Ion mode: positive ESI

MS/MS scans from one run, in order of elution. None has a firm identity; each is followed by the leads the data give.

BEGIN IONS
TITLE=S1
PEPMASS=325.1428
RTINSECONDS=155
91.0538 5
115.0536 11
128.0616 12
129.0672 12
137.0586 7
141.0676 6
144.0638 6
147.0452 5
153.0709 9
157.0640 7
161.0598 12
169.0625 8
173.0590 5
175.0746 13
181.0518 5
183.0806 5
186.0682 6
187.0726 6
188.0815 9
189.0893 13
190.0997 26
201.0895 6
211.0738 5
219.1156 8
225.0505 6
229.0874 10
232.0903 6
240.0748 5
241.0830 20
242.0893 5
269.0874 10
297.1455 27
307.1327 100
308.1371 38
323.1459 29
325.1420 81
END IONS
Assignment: The ion is C20H21O4+. A better scan would help confirm this.

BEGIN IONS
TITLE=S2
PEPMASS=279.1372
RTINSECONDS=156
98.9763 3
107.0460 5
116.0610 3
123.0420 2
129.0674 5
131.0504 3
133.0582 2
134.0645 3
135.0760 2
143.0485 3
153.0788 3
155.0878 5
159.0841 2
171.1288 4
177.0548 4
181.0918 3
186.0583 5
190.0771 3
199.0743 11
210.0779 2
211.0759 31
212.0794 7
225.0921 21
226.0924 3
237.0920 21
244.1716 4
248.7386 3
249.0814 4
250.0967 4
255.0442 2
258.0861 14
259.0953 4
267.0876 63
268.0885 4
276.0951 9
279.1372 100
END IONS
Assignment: Tentative composition C19H19O2+. A better scan would help confirm this.

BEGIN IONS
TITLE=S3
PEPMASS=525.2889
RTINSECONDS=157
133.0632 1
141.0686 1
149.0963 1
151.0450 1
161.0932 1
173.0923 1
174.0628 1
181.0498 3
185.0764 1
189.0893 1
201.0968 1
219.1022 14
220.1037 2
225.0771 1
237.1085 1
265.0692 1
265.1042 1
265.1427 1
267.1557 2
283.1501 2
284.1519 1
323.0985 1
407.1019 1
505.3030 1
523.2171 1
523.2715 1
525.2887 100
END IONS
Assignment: Tentative composition C22H46NaO12+. This ion alone may not settle the call.

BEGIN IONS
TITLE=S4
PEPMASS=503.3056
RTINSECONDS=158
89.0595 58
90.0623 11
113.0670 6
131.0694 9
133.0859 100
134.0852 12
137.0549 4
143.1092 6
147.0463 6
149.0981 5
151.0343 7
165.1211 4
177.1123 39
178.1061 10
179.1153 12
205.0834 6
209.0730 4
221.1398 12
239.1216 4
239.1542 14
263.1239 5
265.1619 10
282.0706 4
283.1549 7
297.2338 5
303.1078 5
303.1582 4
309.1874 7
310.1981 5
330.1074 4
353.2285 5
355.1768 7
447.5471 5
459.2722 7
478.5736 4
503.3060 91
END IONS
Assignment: Main product ions: 177.1123 C8H17O4+, 133.0859 C6H13O3+, 89.0595 C4H9O2+. Likely undecaethylene glycol, OCCOCCOCCOCCOCCOCCOCCOCCOCCOCCOCCO (C22H46O12, [M+H]+). Likely class: Organooxygen compounds. (p = 0.83).
Possible structures for C22H46O12 [M+H]+ (probability): undecaethylene glycol, OCCOCCOCCOCCOCCOCCOCCOCCOCCOCCOCCO 0.83; none of these 0.17

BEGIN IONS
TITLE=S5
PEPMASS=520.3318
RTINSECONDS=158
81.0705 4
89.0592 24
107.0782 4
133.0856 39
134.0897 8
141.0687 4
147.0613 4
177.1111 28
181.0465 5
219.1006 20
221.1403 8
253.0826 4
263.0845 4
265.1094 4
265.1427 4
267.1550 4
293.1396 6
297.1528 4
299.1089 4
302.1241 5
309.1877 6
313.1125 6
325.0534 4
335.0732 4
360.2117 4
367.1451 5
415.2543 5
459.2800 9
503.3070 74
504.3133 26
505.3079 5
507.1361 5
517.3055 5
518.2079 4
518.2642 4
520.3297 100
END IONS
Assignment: Assigned ions: 177.1111 C8H17O4+, 133.0856 C6H13O3+. The ion is C22H50NO12+. Likely class: Organooxygen compounds. (p = 1.00)

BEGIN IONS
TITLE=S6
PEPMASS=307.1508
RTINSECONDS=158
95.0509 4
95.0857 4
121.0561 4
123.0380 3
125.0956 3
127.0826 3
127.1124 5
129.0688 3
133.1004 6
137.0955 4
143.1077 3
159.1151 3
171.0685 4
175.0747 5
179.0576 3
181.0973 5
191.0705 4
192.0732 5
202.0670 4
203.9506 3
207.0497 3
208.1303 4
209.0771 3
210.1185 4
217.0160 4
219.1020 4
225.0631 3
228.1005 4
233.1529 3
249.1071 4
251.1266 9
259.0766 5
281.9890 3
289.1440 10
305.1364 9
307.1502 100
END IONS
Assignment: Tentative composition C15H24NaO5+. A better scan would help confirm this.

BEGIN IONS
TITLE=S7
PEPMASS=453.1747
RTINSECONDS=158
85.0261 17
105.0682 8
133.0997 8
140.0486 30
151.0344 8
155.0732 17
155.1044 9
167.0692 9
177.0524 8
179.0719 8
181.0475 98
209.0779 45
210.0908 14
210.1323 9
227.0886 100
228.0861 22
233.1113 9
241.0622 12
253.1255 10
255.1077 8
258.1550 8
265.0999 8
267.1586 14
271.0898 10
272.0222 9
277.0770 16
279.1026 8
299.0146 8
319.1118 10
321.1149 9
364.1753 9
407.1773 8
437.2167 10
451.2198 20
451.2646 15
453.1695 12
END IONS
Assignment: Tentative composition C22H29O10+. A better scan would help confirm this. Some main peaks are unassigned, so the spectrum may be mixed.

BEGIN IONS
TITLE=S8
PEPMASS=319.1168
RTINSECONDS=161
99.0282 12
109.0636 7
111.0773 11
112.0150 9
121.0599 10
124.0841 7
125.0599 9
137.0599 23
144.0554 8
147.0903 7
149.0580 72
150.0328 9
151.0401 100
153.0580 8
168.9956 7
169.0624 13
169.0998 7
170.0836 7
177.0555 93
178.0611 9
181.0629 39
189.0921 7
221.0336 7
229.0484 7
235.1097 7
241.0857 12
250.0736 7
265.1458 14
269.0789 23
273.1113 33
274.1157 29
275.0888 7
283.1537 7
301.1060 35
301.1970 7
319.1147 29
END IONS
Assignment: Losses from the precursor: H2O to 301.1060, CH2O2 to 273.1113. Assigned ions: 301.1060 C17H17O5+, 273.1113 C16H17O4+. Ion C17H19O6+, likely [M+H]+ of C17H18O6; structure open.

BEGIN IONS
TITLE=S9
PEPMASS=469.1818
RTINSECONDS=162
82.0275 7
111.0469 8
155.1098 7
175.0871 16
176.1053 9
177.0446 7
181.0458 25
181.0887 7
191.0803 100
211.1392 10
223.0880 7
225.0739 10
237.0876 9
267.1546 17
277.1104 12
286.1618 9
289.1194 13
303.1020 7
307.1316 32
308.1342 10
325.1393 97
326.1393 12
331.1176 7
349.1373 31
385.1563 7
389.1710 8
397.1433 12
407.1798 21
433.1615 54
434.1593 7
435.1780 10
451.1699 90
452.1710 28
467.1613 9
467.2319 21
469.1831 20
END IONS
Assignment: Losses from the precursor: H2O to 451.1699. Tentative composition C24H30NaO8+. A better scan would help confirm this. (p = 0.79)

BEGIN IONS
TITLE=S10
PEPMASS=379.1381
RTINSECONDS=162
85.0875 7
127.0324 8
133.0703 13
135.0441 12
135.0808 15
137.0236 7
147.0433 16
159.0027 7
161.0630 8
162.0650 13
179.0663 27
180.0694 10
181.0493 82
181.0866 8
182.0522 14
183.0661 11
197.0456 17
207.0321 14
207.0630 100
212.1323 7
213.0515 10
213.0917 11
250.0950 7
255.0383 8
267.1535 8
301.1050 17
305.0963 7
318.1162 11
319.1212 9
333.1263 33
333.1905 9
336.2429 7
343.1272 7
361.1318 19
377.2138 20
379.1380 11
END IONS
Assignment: The ion is C19H23O8+. A better scan would help confirm this.

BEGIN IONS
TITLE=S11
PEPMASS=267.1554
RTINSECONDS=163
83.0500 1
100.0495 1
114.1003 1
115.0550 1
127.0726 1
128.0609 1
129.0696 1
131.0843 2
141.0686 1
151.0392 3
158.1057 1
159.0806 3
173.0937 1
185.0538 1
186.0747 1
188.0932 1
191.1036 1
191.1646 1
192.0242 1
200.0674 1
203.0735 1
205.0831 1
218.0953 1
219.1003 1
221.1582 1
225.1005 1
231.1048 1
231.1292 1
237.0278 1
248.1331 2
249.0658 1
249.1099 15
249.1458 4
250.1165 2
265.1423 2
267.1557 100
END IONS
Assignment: Tentative composition C13H24NaO4+. A better scan would help confirm this.

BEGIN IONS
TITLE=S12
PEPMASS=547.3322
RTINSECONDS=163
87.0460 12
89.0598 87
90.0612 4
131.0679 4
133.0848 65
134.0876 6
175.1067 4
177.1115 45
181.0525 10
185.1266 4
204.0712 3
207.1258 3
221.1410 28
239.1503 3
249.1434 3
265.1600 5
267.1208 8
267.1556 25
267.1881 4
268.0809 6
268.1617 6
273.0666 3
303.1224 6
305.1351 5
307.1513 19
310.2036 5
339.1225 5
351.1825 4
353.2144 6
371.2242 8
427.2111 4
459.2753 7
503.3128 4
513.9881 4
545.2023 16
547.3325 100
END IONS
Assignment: Peaks explained: 353.2144 C16H33O8+, 267.1208 C14H19O5+, 177.1115 C8H17O4+, 133.0848 C6H13O3+, 89.0598 C4H9O2+. Tentatively dodecaethylene glycol, OCCOCCOCCOCCOCCOCCOCCOCCOCCOCCOCCOCCO (C24H50O13, [M+H]+). Likely class: Organooxygen compounds. (p = 0.65).
Possible structures for C24H50O13 [M+H]+ (probability): dodecaethylene glycol, OCCOCCOCCOCCOCCOCCOCCOCCOCCOCCOCCOCCO 0.65; none of these 0.35

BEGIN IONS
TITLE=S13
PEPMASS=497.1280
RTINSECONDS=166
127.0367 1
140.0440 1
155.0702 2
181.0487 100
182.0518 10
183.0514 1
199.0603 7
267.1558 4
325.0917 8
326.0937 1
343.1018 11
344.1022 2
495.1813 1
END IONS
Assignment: Peaks explained: 343.1018 C15H19O9+, 325.0917 C15H17O8+, 181.0487 C9H9O4+. Ion C22H25O13+, likely [M+H]+ of C22H24O13; structure open. Likely class: Tannins. (p = 1.00).
Possible structures for C22H24O13 [M+H]+ (probability): COc1cc(C(=O)OCC2OC(Oc3ccc(O)c(C(=O)O)c3)C(O)C(O)C2O)cc(OC)c1O 0.24; none of these 0.76

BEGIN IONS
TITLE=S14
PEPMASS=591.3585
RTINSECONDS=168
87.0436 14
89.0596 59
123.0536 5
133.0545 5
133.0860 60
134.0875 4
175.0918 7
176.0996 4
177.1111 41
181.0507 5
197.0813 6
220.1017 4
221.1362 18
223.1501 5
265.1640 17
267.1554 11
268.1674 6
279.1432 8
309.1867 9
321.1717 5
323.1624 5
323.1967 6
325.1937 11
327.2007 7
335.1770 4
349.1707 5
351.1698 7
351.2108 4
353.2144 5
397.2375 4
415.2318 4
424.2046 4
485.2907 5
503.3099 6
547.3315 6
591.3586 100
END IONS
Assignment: Peaks explained: 325.1937 C25H25+, 265.1640 C12H25O6+, 177.1111 C8H17O4+, 133.0860 C6H13O3+, 89.0596 C4H9O2+, 87.0436 C4H7O2+. Likely HO-PEG13-OH, OCCOCCOCCOCCOCCOCCOCCOCCOCCOCCOCCOCCOCCO (C26H54O14, [M+H]+). Likely class: Organooxygen compounds. (p = 0.86).
Possible structures for C26H54O14 [M+H]+ (probability): HO-PEG13-OH, OCCOCCOCCOCCOCCOCCOCCOCCOCCOCCOCCOCCOCCO 0.86; none of these 0.14

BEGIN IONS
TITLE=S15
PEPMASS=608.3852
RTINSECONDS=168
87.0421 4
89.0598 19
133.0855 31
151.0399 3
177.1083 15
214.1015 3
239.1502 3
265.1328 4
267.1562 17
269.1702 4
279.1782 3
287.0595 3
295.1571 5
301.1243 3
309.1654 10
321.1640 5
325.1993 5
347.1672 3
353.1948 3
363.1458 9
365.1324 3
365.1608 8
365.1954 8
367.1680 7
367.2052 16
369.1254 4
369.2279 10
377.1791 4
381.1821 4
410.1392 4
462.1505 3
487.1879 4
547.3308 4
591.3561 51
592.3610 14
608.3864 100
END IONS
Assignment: Losses from the precursor: NH3 to 591.3561. Fragment formulas: 591.3561 C26H55O14+, 133.0855 C6H13O3+. Likely HO-PEG13-OH, OCCOCCOCCOCCOCCOCCOCCOCCOCCOCCOCCOCCOCCO (C26H54O14, [M+NH4]+).

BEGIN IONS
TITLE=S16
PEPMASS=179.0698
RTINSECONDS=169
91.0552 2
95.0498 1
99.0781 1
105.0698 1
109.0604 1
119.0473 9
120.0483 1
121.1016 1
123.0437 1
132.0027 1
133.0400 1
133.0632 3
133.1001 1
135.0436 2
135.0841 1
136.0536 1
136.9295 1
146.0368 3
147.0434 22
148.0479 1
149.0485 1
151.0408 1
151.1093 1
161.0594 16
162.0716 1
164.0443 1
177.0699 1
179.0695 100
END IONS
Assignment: Losses from the precursor: H2O to 161.0594, CH4O to 147.0434, CH2O2 to 133.0632, C2H4O2 to 119.0473. Tentatively Coniferyl aldehyde, COc1cc(C=CC=O)ccc1O (C10H10O3, [M+H]+). A better scan would help confirm this. (p = 0.67).
Possible structures for C10H10O3 [M+H]+ (probability): Coniferyl aldehyde, COc1cc(C=CC=O)ccc1O 0.67; 3-(3-hydroxy-4-methoxyphenyl)prop-2-enal, COc1ccc(C=CC=O)cc1O 0.04; none of these 0.29
